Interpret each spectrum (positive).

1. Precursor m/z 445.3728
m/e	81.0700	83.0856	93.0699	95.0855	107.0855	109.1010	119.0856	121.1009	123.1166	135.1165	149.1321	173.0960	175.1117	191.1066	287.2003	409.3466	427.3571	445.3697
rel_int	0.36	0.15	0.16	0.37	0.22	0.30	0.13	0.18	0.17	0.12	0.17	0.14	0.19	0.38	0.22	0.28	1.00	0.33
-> Small ions: 149.1321 C11H17+, 135.1165 C10H15+, 123.1166 C9H15+, 119.0856 C9H11+, 109.1010 C8H13+, 107.0855 C8H11+, 95.0855 C7H11+, 93.0699 C7H9+, 83.0856 C6H11+, 81.0700 C6H9+. Elutes at 450 s.

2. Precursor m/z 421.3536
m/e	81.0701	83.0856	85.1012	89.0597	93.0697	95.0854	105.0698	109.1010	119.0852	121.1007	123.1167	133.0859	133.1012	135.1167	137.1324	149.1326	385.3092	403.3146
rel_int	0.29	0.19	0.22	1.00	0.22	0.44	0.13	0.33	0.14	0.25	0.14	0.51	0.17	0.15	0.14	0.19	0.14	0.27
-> Small ions: 149.1326 C11H17+, 137.1324 C10H17+, 135.1167 C10H15+, 123.1167 C9H15+, 119.0852 C9H11+, 109.1010 C8H13+, 105.0698 C8H9+, 95.0854 C7H11+, 93.0697 C7H9+, 89.0597 C4H9O2+, 85.1012 C6H13+, 83.0856 C6H11+, 81.0701 C6H9+. Possible markers: 89.0597 (polyethylene glycol unit). Ranked ion formulas (unconfirmed): C23H49O6+ (score 0.10, explains 91%). Elutes at 419 s.

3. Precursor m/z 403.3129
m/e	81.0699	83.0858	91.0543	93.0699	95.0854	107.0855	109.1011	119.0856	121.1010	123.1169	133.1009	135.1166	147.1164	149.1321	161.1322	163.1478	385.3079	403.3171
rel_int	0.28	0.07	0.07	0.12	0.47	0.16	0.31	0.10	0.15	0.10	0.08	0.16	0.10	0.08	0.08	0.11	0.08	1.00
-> Small ions: 163.1478 C12H19+, 161.1322 C12H17+, 149.1321 C11H17+, 147.1164 C11H15+, 135.1166 C10H15+, 123.1169 C9H15+, 119.0856 C9H11+, 109.1011 C8H13+, 107.0855 C8H11+, 95.0854 C7H11+, 93.0699 C7H9+, 91.0543 C7H7+, 83.0858 C6H11+, 81.0699 C6H9+. Possible markers: 91.0543 (benzyl or tropylium). Elutes at 455 s.

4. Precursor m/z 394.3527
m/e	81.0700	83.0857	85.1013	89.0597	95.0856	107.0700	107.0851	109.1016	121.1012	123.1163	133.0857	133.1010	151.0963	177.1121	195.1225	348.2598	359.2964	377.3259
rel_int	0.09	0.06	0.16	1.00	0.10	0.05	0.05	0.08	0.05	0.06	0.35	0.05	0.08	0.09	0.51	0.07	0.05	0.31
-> Ion C21H48NO5+, likely [M+NH4]+ of C21H44O5; structure open. Class: Organooxygen compounds. (p = 0.90). Elutes at 420 s.
Ranked candidates for C21H44O5 [M+NH4]+: 2-[2-[2-(2-tridecoxyethoxy)ethoxy]ethoxy]ethanol, CCCCCCCCCCCCCOCCOCCOCCOCCO: 0.13 | 2-[2-[2-(2-tridecan-7-yloxyethoxy)ethoxy]ethoxy]ethanol, CCCCCCC(CCCCCC)OCCOCCOCCOCCO: 0.06 | CCCCCCCCCCCC(C)OCCOCCOCCOCCO (in silico): 0.04 | not listed: 0.77
Peak assignments: 377.3259 C21H45O5+ (loss of NH3) | 195.1225 C8H19O5+ | 151.0963 C6H15O4+ | 123.1163 C9H15+ | 109.1016 C8H13+ | 107.0851 C8H11+ | 107.0700 C4H11O3+ | 95.0856 C7H11+ | 85.1013 C6H13+ | 83.0857 C6H11+ | 81.0700 C6H9+

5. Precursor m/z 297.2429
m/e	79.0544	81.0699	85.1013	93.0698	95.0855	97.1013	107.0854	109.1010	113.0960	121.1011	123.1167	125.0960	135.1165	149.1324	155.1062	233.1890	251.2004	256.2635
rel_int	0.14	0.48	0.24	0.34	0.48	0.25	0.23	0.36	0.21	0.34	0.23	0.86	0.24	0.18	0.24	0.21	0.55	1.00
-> Ion formula probably C18H33O3+. (p = 0.77). Elutes at 415 s.
Peak assignments: 251.2004 C16H27O2+ (loss of C2H6O) | 233.1890 C16H25O+ (loss of C2H8O2) | 155.1062 C9H15O2+ | 149.1324 C11H17+ | 135.1165 C10H15+ | 123.1167 C9H15+ | 113.0960 C7H13O+ | 109.1010 C8H13+ | 107.0854 C8H11+ | 97.1013 C7H13+ | 95.0855 C7H11+ | 93.0698 C7H9+ | 85.1013 C6H13+ | 81.0699 C6H9+ | 79.0544 C6H7+

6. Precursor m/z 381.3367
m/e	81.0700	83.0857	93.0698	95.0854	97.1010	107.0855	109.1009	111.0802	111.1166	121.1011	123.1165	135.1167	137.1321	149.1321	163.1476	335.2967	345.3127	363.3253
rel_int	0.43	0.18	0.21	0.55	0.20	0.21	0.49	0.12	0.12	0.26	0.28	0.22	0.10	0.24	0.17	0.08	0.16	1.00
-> Tentatively the lipid FA 24:1;O2 (C24H46O4, [M+H-H2O]+). (p = 0.66). Elutes at 453 s.
Peak assignments: 363.3253 C24H43O2+ (loss of H2O) | 163.1476 C12H19+ | 149.1321 C11H17+ | 137.1321 C10H17+ | 135.1167 C10H15+ | 123.1165 C9H15+ | 111.1166 C8H15+ | 111.0802 C7H11O+ | 109.1009 C8H13+ | 107.0855 C8H11+ | 97.1010 C7H13+ | 95.0854 C7H11+ | 93.0698 C7H9+ | 83.0857 C6H11+ | 81.0700 C6H9+

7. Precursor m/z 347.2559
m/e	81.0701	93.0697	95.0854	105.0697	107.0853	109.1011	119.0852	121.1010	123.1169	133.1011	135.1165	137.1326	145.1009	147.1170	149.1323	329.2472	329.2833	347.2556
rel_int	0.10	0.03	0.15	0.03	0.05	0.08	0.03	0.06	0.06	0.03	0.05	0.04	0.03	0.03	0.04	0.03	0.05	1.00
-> Small ions: 149.1323 C11H17+, 147.1170 C11H15+, 145.1009 C11H13+, 137.1326 C10H17+, 135.1165 C10H15+, 123.1169 C9H15+, 119.0852 C9H11+, 109.1011 C8H13+, 107.0853 C8H11+, 105.0697 C8H9+, 95.0854 C7H11+, 93.0697 C7H9+, 81.0701 C6H9+. Ranked ion formulas (unconfirmed): C20H36NaO3+ (score 0.17, explains 91%). Elutes at 448 s.

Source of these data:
Study organism: Homo sapiens
Acquired on: Q Exactive
Preparation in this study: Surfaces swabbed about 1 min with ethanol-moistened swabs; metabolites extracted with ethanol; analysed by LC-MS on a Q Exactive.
Material: surface swab
Extract: ethanol
Setting: house
Study: Homechem LCMS data
